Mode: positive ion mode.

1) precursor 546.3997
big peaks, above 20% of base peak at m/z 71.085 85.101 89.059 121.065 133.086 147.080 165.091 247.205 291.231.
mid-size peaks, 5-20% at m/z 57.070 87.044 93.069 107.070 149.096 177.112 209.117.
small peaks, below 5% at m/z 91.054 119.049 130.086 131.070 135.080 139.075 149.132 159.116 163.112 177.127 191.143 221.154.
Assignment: Tentatively CCCCCCCCCc1ccc(OCCOCCOCCOCCOCCOCCOCCO)cc1 or a related isomer (C29H52O8, [M+NH4]+). Class: Benzene and substituted derivatives. Elutes at 19.4 min.
Peak formulas, by exact mass: 57.070: C4H9+; 71.085: C5H11+; 85.101: C6H13+; 87.044: C4H7O2+; 93.069: C7H9+; 107.070: C4H11O3+; 121.065: C8H9O+; 135.080: C9H11O+; 147.080: C10H11O+; 149.096: C10H13O+; 163.112: C11H15O+; 165.091: C10H13O2+; 177.127: C12H17O+; 209.117: C12H17O3+; 247.205: C17H27O+; 291.231: C19H31O2+
Candidates for C29H52O8 [M+NH4]+, with the chance of each: CCCCCCCCCc1ccc(OCCOCCOCCOCCOCCOCCOCCO)cc1 (0.21); CCCCCCC(C)(C)c1ccc(OCCOCCOCCOCCOCCOCCOCCO)cc1 (0.18); none of these (0.61)

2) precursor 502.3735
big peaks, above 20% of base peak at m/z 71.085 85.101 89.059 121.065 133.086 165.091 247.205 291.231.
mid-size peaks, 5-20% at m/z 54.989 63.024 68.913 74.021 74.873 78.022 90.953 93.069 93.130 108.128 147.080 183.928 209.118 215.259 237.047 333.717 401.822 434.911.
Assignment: Tentatively CCCCCCCCCc1ccc(OCCOCCOCCOCCOCCOCCO)cc1 or a related isomer (C27H48O7, [M+NH4]+). Elutes at 19.5 min.
Peak formulas, by exact mass: 63.024: C5H3+; 71.085: C5H11+; 85.101: C6H13+; 93.069: C7H9+; 121.065: C8H9O+; 147.080: C10H11O+; 165.091: C10H13O2+; 247.205: C17H27O+
Candidates for C27H48O7 [M+NH4]+, with the chance of each: CCCCCCCCCc1ccc(OCCOCCOCCOCCOCCOCCO)cc1 (0.41); CCCCCCC(C)(C)c1ccc(OCCOCCOCCOCCOCCOCCO)cc1 (0.15); CCCCCCCCCc1ccccc1OCCOCCOCCOCCOCCOCCO (0.05); none of these (0.39)

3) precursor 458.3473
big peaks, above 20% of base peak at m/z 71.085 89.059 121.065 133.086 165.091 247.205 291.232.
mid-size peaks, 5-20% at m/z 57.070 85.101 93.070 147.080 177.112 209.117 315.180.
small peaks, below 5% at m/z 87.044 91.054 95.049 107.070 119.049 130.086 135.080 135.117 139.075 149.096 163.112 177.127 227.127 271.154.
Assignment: Tentatively CCCCCCCCCc1ccc(OCCOCCOCCOCCOCCO)cc1 or a related isomer (C25H44O6, [M+NH4]+). Class: Benzene and substituted derivatives. Elutes at 19.5 min.
Peak formulas, by exact mass: 57.070: C4H9+; 71.085: C5H11+; 85.101: C6H13+; 93.070: C7H9+; 107.070: C4H11O3+; 121.065: C8H9O+; 139.075: C8H11O2+; 147.080: C10H11O+; 165.091: C10H13O2+; 209.117: C12H17O3+; 247.205: C17H27O+; 315.180: C16H27O6+
Candidates for C25H44O6 [M+NH4]+, with the chance of each: CCCCCCCCCc1ccc(OCCOCCOCCOCCOCCO)cc1 (0.17); CCCCCCC(C)(C)c1ccc(OCCOCCOCCOCCOCCO)cc1 (0.13); none of these (0.70)

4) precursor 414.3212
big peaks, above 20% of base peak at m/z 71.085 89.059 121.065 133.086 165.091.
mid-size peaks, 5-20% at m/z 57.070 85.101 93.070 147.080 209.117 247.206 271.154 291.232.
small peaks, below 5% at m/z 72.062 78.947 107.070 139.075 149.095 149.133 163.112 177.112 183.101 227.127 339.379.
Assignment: Tentatively nonoxynol 4, CCCCCCCCCc1ccc(OCCOCCOCCOCCO)cc1 or a related isomer (C23H40O5, [M+NH4]+). Elutes at 19.5 min.
Peak formulas, by exact mass: 57.070: C4H9+; 71.085: C5H11+; 85.101: C6H13+; 93.070: C7H9+; 107.070: C4H11O3+; 121.065: C8H9O+; 147.080: C10H11O+; 165.091: C10H13O2+; 209.117: C12H17O3+; 271.154: C14H23O5+
Candidates for C23H40O5 [M+NH4]+, with the chance of each: CCCCCCC(C)(C)c1ccc(OCCOCCOCCOCCO)cc1 (0.30); nonoxynol 4, CCCCCCCCCc1ccc(OCCOCCOCCOCCO)cc1 (0.15); none of these (0.55)

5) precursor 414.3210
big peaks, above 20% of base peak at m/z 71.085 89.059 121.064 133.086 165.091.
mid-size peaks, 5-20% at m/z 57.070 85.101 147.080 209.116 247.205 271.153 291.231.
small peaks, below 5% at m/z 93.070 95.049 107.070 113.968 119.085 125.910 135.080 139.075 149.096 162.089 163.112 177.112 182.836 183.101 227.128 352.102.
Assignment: Tentatively nonoxynol 4, CCCCCCCCCc1ccc(OCCOCCOCCOCCO)cc1 or a related isomer (C23H40O5, [M+NH4]+). Elutes at 19.5 min.
Peak formulas, by exact mass: 57.070: C4H9+; 71.085: C5H11+; 85.101: C6H13+; 93.070: C7H9+; 121.064: C8H9O+; 139.075: C8H11O2+; 147.080: C10H11O+; 165.091: C10H13O2+; 209.116: C12H17O3+; 271.153: C14H23O5+
Candidates for C23H40O5 [M+NH4]+, with the chance of each: CCCCCCC(C)(C)c1ccc(OCCOCCOCCOCCO)cc1 (0.30); nonoxynol 4, CCCCCCCCCc1ccc(OCCOCCOCCOCCO)cc1 (0.15); none of these (0.55)

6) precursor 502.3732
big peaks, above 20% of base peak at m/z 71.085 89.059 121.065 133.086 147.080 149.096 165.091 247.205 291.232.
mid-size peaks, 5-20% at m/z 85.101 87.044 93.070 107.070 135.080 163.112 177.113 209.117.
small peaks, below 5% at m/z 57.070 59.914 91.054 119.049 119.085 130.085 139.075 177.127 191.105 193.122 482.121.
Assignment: Tentatively CCCCCCCCCc1ccc(OCCOCCOCCOCCOCCOCCO)cc1 or a related isomer (C27H48O7, [M+NH4]+). Class: Phenol ethers. Elutes at 19.6 min.
Peak formulas, by exact mass: 57.070: C4H9+; 71.085: C5H11+; 85.101: C6H13+; 87.044: C4H7O2+; 93.070: C7H9+; 107.070: C4H11O3+; 119.049: C8H7O+; 121.065: C8H9O+; 135.080: C9H11O+; 147.080: C10H11O+; 149.096: C10H13O+; 163.112: C11H15O+; 165.091: C10H13O2+; 209.117: C12H17O3+; 247.205: C17H27O+
Candidates for C27H48O7 [M+NH4]+, with the chance of each: CCCCCCCCCc1ccc(OCCOCCOCCOCCOCCOCCO)cc1 (0.41); CCCCCCC(C)(C)c1ccc(OCCOCCOCCOCCOCCOCCO)cc1 (0.15); CCCCCCCCCc1ccccc1OCCOCCOCCOCCOCCOCCO (0.05); none of these (0.39)

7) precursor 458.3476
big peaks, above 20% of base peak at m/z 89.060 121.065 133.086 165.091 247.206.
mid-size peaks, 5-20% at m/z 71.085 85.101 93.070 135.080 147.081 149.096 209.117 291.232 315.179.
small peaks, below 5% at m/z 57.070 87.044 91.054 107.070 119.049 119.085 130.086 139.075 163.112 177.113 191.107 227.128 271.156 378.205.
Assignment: Tentatively CCCCCCCCCc1ccc(OCCOCCOCCOCCOCCO)cc1 or a related isomer (C25H44O6, [M+NH4]+). Elutes at 19.6 min.
Peak formulas, by exact mass: 57.070: C4H9+; 71.085: C5H11+; 85.101: C6H13+; 93.070: C7H9+; 107.070: C4H11O3+; 121.065: C8H9O+; 135.080: C9H11O+; 147.081: C10H11O+; 149.096: C10H13O+; 163.112: C11H15O+; 165.091: C10H13O2+; 209.117: C12H17O3+; 247.206: C17H27O+; 315.179: C16H27O6+
Candidates for C25H44O6 [M+NH4]+, with the chance of each: CCCCCCC(C)(C)c1ccc(OCCOCCOCCOCCOCCO)cc1 (0.28); CCCCCCCCCc1ccc(OCCOCCOCCOCCOCCO)cc1 (0.14); none of these (0.58)

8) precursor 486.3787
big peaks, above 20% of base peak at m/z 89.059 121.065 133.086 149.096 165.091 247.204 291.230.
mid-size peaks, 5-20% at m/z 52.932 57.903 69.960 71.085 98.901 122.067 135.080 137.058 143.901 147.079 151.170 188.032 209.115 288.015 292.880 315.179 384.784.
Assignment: Ion C27H52NO6+, likely [M+NH4]+ of C27H48O6; structure open. This scan alone may not settle the call. Elutes at 19.6 min.
Peak formulas, by exact mass: 71.085: C5H11+; 121.065: C8H9O+; 135.080: C9H11O+; 137.058: C8H9O2+; 147.079: C10H11O+; 149.096: C10H13O+; 165.091: C10H13O2+; 247.204: C17H27O+; 315.179: C16H27O6+

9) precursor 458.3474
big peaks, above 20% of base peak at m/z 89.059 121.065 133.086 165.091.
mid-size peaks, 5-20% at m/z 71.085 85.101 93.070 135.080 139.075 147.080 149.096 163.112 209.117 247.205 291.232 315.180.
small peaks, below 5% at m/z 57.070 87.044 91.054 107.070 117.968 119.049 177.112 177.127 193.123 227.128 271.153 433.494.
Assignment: Tentatively CCCCCCCCCc1ccc(OCCOCCOCCOCCOCCO)cc1 or a related isomer (C25H44O6, [M+NH4]+). Elutes at 19.7 min.
Peak formulas, by exact mass: 71.085: C5H11+; 85.101: C6H13+; 93.070: C7H9+; 119.049: C8H7O+; 121.065: C8H9O+; 135.080: C9H11O+; 139.075: C8H11O2+; 147.080: C10H11O+; 149.096: C10H13O+; 163.112: C11H15O+; 165.091: C10H13O2+; 209.117: C12H17O3+; 247.205: C17H27O+; 315.180: C16H27O6+
Candidates for C25H44O6 [M+NH4]+, with the chance of each: CCCCCCCCCc1ccc(OCCOCCOCCOCCOCCO)cc1 (0.17); CCCCCCC(C)(C)c1ccc(OCCOCCOCCOCCOCCO)cc1 (0.13); none of these (0.70)

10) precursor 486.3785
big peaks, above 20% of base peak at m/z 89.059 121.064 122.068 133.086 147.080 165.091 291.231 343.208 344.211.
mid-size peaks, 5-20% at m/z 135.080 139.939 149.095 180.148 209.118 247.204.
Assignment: Ion C27H52NO6+, likely [M+NH4]+ of C27H48O6; structure open. This scan alone may not settle the call. Elutes at 19.7 min.
Peak formulas, by exact mass: 121.064: C8H9O+; 135.080: C9H11O+; 147.080: C10H11O+; 149.095: C10H13O+; 165.091: C10H13O2+; 247.204: C17H27O+

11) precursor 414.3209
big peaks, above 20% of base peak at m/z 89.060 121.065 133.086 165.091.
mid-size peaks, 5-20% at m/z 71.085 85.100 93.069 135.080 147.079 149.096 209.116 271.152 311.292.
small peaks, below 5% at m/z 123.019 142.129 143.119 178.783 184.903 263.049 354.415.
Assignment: Tentatively nonoxynol 4, CCCCCCCCCc1ccc(OCCOCCOCCOCCO)cc1 or a related isomer (C23H40O5, [M+NH4]+). Elutes at 19.7 min.
Peak formulas, by exact mass: 71.085: C5H11+; 85.100: C6H13+; 93.069: C7H9+; 121.065: C8H9O+; 135.080: C9H11O+; 149.096: C10H13O+; 165.091: C10H13O2+; 209.116: C12H17O3+
Candidates for C23H40O5 [M+NH4]+, with the chance of each: CCCCCCC(C)(C)c1ccc(OCCOCCOCCOCCO)cc1 (0.30); nonoxynol 4, CCCCCCCCCc1ccc(OCCOCCOCCOCCO)cc1 (0.15); none of these (0.55)

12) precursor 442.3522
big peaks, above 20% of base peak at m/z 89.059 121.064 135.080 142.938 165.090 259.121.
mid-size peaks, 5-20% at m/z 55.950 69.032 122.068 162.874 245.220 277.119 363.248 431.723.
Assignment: Ion formula C25H48NO5+; adduct and structure open. This scan alone may not settle the call. Elutes at 19.7 min.

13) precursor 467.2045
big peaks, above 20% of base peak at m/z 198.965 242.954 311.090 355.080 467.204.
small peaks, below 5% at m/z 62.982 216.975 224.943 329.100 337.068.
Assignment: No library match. Formula candidates: C19H35N2O9S+ (score 0.23, explains 91%). Elutes at 20.3 min.

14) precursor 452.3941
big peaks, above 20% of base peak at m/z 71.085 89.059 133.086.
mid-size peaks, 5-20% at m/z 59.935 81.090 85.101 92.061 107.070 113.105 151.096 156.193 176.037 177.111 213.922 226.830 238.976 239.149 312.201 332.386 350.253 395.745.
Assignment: Tentatively CCCCCCCCCCCCCCOCCOCCOCCOCCOCCO or a related isomer (C24H50O6, [M+NH4]+). Elutes at 20.4 min.
Peak formulas, by exact mass: 71.085: C5H11+; 85.101: C6H13+; 107.070: C4H11O3+; 151.096: C6H15O4+; 239.149: C10H23O6+
Candidates for C24H50O6 [M+NH4]+, with the chance of each: CCCCCCCCCCCCCCOCCOCCOCCOCCOCCO (0.63); none of these (0.37)

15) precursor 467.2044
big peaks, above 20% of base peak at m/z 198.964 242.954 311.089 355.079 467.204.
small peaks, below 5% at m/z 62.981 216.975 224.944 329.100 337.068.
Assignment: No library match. Formula candidates: C19H35N2O9S+ (score 0.15, explains 95%). Elutes at 20.4 min.

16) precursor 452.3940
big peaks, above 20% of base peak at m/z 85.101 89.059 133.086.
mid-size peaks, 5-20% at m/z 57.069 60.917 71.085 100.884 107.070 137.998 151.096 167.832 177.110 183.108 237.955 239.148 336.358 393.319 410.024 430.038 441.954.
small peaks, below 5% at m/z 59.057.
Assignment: Tentatively CCCCCCCCCCCCCCOCCOCCOCCOCCOCCO or a related isomer (C24H50O6, [M+NH4]+). Elutes at 20.4 min.
Peak formulas, by exact mass: 57.069: C4H9+; 71.085: C5H11+; 85.101: C6H13+; 107.070: C4H11O3+; 151.096: C6H15O4+; 239.148: C10H23O6+; 393.319: C21H45O6+ loss of C3H9N
Candidates for C24H50O6 [M+NH4]+, with the chance of each: CCCCCCCCCCCCCCOCCOCCOCCOCCOCCO (0.64); none of these (0.36)

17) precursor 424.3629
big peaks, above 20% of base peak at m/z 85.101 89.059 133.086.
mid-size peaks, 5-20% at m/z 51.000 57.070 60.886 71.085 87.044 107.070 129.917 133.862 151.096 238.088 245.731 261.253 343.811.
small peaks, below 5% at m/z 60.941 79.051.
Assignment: [M+NH4]+ of C22H46O6; probably Laureth-5, CCCCCCCCCCCCOCCOCCOCCOCCOCCO or a near isomer. Elutes at 20.5 min.
Peak formulas, by exact mass: 57.070: C4H9+; 71.085: C5H11+; 85.101: C6H13+; 87.044: C4H7O2+; 107.070: C4H11O3+; 151.096: C6H15O4+
Candidates for C22H46O6 [M+NH4]+, with the chance of each: Laureth-5, CCCCCCCCCCCCOCCOCCOCCOCCOCCO (0.47); none of these (0.53)

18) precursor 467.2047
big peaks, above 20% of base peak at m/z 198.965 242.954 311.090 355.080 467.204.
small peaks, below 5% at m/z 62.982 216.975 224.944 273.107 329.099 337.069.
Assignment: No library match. Formula candidates: C19H35N2O9S+ (score 0.28, explains 92%). Elutes at 20.5 min.

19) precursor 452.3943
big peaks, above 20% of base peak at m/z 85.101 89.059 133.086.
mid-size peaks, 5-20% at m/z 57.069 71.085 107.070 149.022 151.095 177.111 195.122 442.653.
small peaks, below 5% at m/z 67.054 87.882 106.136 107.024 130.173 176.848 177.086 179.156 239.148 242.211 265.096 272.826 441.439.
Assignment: Tentatively CCCCCCCCCCCCCCOCCOCCOCCOCCOCCO or a related isomer (C24H50O6, [M+NH4]+). Elutes at 20.6 min.
Peak formulas, by exact mass: 57.069: C4H9+; 71.085: C5H11+; 85.101: C6H13+; 107.070: C4H11O3+; 195.122: C8H19O5+
Candidates for C24H50O6 [M+NH4]+, with the chance of each: CCCCCCCCCCCCCCOCCOCCOCCOCCOCCO (0.64); none of these (0.36)

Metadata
Acquired on: Q Exactive
Run details: run type: blank
Study: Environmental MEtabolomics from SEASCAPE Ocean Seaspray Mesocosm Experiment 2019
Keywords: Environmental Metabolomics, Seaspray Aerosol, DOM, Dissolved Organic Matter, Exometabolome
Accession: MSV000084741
